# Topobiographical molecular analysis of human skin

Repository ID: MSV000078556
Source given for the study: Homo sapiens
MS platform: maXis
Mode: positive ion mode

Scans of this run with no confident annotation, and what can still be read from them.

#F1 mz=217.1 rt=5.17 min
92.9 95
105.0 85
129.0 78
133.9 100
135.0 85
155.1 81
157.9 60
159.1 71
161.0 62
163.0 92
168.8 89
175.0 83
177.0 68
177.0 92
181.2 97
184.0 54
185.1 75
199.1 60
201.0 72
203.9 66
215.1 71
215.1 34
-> Ion formula C11H14NaO3+; adduct and structure open. This ion alone may not settle the call.

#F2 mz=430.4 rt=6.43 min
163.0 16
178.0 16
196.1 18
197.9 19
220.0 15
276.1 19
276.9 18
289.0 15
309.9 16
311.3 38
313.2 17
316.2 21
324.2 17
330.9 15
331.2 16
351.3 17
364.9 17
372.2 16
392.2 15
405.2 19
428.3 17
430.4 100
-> Tentative composition C25H52NO4+.

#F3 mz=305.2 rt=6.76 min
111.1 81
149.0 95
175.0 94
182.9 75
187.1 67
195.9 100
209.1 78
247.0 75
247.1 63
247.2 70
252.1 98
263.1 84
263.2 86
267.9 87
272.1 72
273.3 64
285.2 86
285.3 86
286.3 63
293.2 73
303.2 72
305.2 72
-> Tentative composition C18H34NaO2+. This ion alone may not settle the call.

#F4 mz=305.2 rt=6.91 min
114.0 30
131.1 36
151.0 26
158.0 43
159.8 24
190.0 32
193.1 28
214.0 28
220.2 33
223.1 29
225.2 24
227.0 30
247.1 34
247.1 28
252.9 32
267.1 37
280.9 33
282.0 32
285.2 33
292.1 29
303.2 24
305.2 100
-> Tentative composition C18H34NaO2+. This ion alone may not settle the call.
